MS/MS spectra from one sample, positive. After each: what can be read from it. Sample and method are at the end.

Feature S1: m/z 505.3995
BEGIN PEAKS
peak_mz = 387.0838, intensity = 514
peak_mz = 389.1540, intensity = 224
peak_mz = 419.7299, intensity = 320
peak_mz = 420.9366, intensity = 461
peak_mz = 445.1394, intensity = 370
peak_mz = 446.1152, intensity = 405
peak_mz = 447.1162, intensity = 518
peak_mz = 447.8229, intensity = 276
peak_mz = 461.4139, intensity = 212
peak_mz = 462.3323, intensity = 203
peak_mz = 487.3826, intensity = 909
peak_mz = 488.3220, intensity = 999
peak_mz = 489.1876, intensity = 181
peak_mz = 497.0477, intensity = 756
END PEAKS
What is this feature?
Tentative composition C30H53N2O4+. This scan alone may not settle the call. Elutes at 33.5 min.

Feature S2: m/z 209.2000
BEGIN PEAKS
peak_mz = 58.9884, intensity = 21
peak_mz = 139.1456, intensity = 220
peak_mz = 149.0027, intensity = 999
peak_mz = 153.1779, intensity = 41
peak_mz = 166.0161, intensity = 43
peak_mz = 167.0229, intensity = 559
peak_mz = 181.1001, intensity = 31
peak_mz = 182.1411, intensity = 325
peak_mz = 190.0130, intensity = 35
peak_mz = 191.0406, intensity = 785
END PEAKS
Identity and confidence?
Likely siloxane background ion. This scan alone may not settle the call. Estimated probability 0.86. Elutes at 32.7 min.

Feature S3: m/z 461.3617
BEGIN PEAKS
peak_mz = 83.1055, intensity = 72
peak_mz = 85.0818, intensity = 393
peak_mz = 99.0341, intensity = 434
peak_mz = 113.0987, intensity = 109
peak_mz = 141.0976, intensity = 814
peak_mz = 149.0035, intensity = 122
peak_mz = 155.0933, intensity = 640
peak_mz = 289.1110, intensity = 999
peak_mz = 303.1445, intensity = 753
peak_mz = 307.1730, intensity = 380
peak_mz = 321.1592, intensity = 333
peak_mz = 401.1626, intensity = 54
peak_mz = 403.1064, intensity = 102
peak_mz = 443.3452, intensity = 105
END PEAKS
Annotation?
Tentative composition C29H49O4+. This ion alone may not settle the call. Much of the strong signal is not assigned to this ion. Elutes at 32.5 min.

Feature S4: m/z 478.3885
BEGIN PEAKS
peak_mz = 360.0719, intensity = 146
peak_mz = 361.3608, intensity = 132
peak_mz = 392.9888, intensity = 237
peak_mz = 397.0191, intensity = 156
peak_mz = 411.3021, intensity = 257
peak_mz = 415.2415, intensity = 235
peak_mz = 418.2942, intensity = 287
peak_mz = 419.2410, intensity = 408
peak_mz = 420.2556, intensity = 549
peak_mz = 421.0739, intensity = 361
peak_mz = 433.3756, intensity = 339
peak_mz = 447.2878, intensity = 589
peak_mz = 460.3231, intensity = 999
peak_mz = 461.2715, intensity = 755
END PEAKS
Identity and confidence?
Tentative composition C29H52NO4+. Much of the strong signal is not assigned to this ion. Elutes at 32.3 min.

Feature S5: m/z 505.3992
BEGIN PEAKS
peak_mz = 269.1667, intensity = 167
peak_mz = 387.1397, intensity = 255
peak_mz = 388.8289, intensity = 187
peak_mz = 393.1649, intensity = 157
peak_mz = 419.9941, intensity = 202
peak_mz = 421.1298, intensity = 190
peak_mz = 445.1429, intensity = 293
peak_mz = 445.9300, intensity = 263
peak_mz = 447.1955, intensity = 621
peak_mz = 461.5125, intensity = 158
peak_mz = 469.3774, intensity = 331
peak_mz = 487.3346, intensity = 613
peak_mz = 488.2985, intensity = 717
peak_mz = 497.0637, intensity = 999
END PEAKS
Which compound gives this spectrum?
Tentative composition C30H53N2O4+. This scan alone may not settle the call. Much of the strong signal is not assigned to this ion. Elutes at 31.9 min.

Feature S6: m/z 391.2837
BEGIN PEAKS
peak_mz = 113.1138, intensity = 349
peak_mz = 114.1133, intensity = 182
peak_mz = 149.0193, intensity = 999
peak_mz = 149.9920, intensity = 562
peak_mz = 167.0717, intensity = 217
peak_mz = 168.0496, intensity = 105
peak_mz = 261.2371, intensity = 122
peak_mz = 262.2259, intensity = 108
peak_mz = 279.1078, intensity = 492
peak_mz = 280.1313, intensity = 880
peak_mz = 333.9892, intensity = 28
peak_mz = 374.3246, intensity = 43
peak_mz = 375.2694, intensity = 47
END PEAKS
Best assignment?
Tentative composition C24H39O4+. Much of the strong signal is not assigned to this ion. Elutes at 34.0 min.

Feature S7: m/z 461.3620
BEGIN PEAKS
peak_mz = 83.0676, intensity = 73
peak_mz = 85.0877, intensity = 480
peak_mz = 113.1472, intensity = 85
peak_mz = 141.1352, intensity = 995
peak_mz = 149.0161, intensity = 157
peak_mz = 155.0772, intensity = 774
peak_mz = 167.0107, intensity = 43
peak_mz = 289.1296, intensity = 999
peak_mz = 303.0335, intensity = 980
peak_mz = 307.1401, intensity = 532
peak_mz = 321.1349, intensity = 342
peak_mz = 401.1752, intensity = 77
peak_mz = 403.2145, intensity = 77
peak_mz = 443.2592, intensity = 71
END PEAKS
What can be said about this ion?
Tentative composition C29H49O4+. This ion alone may not settle the call. Much of the strong signal is not assigned to this ion. Elutes at 33.9 min.

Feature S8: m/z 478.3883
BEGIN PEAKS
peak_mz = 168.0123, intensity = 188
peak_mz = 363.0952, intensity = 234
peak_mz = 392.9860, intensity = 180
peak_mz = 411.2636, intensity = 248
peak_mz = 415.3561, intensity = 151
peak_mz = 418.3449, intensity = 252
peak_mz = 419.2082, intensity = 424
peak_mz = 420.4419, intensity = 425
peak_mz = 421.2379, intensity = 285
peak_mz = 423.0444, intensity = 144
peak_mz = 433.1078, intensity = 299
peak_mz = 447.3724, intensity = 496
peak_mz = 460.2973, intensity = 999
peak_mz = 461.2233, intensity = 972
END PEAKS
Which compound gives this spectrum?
Tentative composition C29H52NO4+. Much of the strong signal is not assigned to this ion. Elutes at 33.0 min.

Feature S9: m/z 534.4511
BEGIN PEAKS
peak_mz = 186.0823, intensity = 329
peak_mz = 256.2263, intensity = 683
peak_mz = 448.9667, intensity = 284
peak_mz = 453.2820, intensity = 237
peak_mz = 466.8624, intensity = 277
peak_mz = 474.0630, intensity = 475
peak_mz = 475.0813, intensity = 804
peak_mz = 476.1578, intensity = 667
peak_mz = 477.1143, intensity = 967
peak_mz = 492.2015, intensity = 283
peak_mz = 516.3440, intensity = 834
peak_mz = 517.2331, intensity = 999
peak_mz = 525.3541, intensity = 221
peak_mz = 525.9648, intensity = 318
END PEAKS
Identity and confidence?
Tentative composition C33H60NO4+. This scan alone may not settle the call. Elutes at 32.8 min.

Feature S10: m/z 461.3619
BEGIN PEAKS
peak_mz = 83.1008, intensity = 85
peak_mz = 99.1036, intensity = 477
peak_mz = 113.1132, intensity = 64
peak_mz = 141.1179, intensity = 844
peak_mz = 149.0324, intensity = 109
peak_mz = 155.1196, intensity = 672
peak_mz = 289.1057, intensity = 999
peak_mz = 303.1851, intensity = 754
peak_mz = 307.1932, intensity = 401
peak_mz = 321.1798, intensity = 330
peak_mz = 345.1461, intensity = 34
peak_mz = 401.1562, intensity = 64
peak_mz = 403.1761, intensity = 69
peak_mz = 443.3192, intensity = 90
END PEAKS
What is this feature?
Tentative composition C29H49O4+. This ion alone may not settle the call. Much of the strong signal is not assigned to this ion. Elutes at 32.0 min.

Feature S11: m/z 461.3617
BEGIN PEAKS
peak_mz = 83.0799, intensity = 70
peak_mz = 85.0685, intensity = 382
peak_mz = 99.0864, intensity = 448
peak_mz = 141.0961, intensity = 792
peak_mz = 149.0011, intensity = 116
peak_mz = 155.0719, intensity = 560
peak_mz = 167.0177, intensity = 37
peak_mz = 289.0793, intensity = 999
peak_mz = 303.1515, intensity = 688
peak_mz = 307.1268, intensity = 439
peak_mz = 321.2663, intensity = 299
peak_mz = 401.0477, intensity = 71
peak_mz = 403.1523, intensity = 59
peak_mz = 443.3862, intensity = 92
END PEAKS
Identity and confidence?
Tentative composition C29H49O4+. This ion alone may not settle the call. Much of the strong signal is not assigned to this ion. Elutes at 32.8 min.

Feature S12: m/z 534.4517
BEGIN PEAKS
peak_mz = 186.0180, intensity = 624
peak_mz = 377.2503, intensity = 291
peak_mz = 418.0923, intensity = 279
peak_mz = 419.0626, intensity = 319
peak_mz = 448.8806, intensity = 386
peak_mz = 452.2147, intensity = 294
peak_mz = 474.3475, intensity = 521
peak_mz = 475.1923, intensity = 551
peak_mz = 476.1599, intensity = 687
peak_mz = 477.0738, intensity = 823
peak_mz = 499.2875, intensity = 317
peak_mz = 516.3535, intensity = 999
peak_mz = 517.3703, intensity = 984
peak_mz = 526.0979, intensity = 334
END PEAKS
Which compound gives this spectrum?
Tentative composition C33H60NO4+. This scan alone may not settle the call. Elutes at 33.2 min.

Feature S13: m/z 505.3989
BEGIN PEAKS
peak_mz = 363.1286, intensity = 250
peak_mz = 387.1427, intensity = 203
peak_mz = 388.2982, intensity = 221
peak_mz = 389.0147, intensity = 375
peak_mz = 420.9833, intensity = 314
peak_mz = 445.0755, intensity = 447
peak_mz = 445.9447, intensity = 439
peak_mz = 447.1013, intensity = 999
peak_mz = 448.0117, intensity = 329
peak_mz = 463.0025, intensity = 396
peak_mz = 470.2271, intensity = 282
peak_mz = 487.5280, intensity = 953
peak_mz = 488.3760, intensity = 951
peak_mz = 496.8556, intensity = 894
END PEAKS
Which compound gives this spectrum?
Tentative composition C30H53N2O4+. Much of the strong signal is not assigned to this ion. Elutes at 32.8 min.

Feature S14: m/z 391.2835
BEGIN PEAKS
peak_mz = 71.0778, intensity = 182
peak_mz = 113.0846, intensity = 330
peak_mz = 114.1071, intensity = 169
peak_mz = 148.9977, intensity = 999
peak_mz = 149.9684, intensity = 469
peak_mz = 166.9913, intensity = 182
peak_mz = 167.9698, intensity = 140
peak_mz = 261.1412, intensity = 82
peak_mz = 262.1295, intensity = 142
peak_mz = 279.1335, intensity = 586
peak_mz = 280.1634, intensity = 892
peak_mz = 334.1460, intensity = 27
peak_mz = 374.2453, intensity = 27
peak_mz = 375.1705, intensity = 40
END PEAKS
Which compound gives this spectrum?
Ion formula C24H39O4+; adduct and structure open. This scan alone may not settle the call. Much of the strong signal is not assigned to this ion. Elutes at 32.8 min.

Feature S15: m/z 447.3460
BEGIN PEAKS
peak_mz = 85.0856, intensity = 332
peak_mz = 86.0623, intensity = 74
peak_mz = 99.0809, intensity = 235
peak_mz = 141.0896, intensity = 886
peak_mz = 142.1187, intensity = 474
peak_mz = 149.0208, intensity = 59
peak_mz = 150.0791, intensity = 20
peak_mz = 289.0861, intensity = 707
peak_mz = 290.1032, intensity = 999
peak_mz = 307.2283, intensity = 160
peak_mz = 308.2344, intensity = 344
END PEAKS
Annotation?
Tentative composition C28H47O4+. Much of the strong signal is not assigned to this ion. Elutes at 31.9 min.

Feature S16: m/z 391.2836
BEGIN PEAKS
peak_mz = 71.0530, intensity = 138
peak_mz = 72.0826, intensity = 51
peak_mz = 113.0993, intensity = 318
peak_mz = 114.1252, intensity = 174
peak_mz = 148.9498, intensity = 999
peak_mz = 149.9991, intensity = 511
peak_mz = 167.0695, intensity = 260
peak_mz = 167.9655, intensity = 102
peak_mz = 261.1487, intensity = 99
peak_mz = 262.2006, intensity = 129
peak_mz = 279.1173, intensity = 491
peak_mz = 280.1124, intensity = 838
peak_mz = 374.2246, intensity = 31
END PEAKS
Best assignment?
Tentative composition C24H39O4+. Much of the strong signal is not assigned to this ion. Elutes at 32.4 min.

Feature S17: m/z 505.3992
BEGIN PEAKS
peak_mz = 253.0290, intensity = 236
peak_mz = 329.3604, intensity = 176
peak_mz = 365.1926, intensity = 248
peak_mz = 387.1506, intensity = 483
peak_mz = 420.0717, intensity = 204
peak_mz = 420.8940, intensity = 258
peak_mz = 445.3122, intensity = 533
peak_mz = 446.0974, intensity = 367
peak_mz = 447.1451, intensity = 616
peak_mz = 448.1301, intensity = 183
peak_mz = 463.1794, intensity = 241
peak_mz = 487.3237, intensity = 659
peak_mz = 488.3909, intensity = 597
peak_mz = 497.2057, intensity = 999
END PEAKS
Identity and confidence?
Tentative composition C30H53N2O4+. This scan alone may not settle the call. Much of the strong signal is not assigned to this ion. Elutes at 34.0 min.

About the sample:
MS platform: LTQ Velos ETD
Preparation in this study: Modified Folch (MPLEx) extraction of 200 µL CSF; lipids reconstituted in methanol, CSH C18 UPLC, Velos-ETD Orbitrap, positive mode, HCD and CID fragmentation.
Method: lipidomics LC-MS/MS positive mode
Run type: pooled QC
Study: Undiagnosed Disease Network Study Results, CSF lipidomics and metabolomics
